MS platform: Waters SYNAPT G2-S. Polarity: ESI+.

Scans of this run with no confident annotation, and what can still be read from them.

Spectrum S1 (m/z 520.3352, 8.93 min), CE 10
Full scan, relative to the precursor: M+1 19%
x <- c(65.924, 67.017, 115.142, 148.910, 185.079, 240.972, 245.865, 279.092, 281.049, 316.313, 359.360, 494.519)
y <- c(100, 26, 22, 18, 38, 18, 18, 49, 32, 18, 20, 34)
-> Best ion formula, uncertain: C26H51NO7P+. This scan alone may not settle the call. Much of the strong signal is not assigned to this ion.

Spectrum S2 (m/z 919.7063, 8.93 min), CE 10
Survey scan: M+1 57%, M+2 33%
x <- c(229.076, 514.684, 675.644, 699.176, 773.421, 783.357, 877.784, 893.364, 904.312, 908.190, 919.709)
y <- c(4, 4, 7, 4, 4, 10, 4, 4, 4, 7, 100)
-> Best ion formula, uncertain: C57H100KO6+. Another ion of the same compound would help confirm this.

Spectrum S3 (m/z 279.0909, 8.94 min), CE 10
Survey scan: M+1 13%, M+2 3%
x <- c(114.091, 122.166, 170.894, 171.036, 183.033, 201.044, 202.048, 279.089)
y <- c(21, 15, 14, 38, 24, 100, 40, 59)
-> Losses from the precursor: C6H6 to 201.044.

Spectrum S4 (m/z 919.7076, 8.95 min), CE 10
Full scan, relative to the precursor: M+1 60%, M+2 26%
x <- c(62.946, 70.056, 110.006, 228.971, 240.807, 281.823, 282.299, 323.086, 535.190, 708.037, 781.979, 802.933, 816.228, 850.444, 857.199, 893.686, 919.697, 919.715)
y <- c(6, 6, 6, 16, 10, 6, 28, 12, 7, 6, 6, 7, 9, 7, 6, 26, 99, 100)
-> Best ion formula, uncertain: C57H100KO6+. Another ion of the same compound would help confirm this.

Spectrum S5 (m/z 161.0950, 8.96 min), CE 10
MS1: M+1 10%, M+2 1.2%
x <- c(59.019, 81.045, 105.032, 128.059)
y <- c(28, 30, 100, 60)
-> Best ion formula, uncertain: C11H13O+. Much of the strong signal is not assigned to this ion.

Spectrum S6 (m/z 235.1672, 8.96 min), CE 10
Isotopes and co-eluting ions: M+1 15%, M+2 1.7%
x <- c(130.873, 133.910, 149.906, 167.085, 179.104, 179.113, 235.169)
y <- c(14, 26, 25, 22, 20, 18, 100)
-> Best ion formula, uncertain: C15H23O2+. Much of the strong signal is not assigned to this ion.

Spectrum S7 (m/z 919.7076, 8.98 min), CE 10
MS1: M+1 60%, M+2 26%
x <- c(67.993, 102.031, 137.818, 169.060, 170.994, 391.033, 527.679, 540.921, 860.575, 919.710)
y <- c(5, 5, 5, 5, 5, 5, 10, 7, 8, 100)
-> Best ion formula, uncertain: C57H100KO6+. Another ion of the same compound would help confirm this.

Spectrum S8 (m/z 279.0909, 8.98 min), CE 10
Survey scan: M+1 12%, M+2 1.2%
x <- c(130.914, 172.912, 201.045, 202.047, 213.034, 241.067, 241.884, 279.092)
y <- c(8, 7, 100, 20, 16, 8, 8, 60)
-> [M+H]+ of C18H15OP; best candidate, uncertain: Triphenylphosphine oxide, O=P(c1ccccc1)(c1ccccc1)c1ccccc1.
Peak assignments: 279.092: precursor; 201.045: C12H10OP+
Possible structures for C18H15OP [M+H]+ (probability): Triphenylphosphine oxide, O=P(c1ccccc1)(c1ccccc1)c1ccccc1 64%; none of these 36%

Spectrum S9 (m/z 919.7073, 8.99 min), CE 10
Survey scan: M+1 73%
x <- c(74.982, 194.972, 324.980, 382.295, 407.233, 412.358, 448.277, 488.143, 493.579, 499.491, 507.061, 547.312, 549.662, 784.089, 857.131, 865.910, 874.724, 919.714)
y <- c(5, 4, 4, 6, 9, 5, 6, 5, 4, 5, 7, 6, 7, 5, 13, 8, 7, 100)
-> Best ion formula, uncertain: C57H100KO6+. Another ion of the same compound would help confirm this.

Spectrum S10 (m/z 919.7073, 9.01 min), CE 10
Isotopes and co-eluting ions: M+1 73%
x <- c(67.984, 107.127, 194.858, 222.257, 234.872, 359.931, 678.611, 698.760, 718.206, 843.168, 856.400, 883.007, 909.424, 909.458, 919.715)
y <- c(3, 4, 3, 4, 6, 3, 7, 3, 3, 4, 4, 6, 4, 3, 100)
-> Best ion formula, uncertain: C57H100KO6+. Another ion of the same compound would help confirm this.

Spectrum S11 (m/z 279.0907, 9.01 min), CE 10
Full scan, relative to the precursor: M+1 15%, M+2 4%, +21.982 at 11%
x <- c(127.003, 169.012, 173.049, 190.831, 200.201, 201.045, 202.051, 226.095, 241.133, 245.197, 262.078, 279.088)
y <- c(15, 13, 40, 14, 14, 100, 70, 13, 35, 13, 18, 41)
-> [M+H]+ of C18H15OP; best candidate, uncertain: Triphenylphosphine oxide, O=P(c1ccccc1)(c1ccccc1)c1ccccc1. Much of the strong signal is not assigned to this ion.

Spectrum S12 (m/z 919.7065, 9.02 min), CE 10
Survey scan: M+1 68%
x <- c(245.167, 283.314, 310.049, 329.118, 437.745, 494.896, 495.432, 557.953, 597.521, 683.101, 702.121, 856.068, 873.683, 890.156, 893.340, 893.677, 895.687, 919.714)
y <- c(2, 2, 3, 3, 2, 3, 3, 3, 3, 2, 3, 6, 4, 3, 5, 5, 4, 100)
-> Best ion formula, uncertain: C57H100KO6+. Another ion of the same compound would help confirm this.

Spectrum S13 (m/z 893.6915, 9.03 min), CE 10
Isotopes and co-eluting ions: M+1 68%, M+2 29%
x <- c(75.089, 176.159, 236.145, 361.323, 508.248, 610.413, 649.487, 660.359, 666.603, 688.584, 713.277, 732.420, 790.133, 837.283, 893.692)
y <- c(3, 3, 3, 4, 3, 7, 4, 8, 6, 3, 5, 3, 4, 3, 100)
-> Best ion formula, uncertain: C55H98KO6+. Another ion of the same compound would help confirm this.

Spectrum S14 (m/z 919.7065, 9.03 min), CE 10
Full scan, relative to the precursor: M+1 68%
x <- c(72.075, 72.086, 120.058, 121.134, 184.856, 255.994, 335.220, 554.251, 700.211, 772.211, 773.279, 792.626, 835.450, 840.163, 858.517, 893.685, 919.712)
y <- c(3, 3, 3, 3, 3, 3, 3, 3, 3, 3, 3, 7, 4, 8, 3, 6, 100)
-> Best ion formula, uncertain: C57H100KO6+. Another ion of the same compound would help confirm this.

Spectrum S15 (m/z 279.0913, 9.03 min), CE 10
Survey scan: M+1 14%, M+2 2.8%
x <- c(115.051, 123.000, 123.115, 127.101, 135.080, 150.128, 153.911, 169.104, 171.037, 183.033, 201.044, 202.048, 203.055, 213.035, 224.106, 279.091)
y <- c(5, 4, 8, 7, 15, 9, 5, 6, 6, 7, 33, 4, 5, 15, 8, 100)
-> The ion is C18H16OP+. This scan alone may not settle the call.

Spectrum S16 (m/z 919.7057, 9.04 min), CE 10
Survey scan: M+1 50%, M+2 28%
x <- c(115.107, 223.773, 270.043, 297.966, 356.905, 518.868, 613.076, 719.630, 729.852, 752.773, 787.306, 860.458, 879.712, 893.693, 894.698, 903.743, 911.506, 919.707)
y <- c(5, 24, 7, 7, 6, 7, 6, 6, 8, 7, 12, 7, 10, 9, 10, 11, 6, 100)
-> Best ion formula, uncertain: C57H100KO6+. Another ion of the same compound would help confirm this.

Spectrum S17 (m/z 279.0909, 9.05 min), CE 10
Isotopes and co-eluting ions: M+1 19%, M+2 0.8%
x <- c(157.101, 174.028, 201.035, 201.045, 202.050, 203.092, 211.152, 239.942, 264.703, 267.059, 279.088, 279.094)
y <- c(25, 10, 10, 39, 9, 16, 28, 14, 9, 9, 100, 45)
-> Losses from the precursor: C6H6 to 201.045.

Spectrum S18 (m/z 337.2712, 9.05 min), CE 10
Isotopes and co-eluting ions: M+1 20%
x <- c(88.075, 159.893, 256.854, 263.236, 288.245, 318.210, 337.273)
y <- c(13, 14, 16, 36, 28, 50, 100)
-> Best ion formula, uncertain: C21H37O3+.

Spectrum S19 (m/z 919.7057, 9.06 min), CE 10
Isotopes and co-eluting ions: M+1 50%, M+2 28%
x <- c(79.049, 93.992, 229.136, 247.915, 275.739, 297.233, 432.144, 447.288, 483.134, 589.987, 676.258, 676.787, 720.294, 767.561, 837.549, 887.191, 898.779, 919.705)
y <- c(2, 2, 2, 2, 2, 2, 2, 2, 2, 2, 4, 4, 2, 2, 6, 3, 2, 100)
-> Best ion formula, uncertain: C57H100KO6+. Another ion of the same compound would help confirm this.

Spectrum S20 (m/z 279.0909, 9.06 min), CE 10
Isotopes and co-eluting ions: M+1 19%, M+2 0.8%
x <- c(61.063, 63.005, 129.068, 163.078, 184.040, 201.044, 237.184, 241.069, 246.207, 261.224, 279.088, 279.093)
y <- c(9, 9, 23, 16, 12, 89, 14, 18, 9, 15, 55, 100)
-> The ion is C18H16OP+. This scan alone may not settle the call. Much of the strong signal is not assigned to this ion.

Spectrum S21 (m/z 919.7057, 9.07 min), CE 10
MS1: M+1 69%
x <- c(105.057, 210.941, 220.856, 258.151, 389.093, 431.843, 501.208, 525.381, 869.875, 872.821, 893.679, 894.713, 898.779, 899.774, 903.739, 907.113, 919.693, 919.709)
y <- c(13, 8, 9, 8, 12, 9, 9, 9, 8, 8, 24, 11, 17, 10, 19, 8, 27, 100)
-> Best ion formula, uncertain: C57H100KO6+. Another ion of the same compound would help confirm this.

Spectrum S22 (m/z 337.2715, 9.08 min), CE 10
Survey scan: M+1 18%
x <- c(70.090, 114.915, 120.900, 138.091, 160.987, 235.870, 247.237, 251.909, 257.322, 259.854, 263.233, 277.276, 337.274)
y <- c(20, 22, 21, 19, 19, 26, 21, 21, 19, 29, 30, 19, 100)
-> Best ion formula, uncertain: C21H37O3+. Much of the strong signal is not assigned to this ion.

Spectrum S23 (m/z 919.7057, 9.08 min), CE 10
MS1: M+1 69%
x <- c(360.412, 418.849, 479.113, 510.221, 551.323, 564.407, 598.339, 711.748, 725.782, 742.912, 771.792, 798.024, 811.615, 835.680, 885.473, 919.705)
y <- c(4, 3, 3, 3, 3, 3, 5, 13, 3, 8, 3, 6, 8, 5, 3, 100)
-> Best ion formula, uncertain: C57H100KO6+. Another ion of the same compound would help confirm this.

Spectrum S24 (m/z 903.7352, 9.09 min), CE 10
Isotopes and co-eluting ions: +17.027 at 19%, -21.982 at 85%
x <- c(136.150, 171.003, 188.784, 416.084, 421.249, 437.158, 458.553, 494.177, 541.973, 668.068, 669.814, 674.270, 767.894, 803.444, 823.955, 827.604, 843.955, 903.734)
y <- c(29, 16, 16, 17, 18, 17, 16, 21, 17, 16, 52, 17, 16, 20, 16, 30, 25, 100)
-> Best ion formula, uncertain: C59H99O6+. This scan alone may not settle the call. Much of the strong signal is not assigned to this ion.

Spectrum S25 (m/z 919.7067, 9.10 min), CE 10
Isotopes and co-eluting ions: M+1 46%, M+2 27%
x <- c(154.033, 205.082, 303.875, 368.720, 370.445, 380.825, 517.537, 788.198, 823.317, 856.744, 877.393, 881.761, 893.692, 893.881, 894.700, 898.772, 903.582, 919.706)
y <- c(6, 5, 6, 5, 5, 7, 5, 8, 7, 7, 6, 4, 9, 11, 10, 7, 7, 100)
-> Best ion formula, uncertain: C57H100KO6+. Another ion of the same compound would help confirm this.
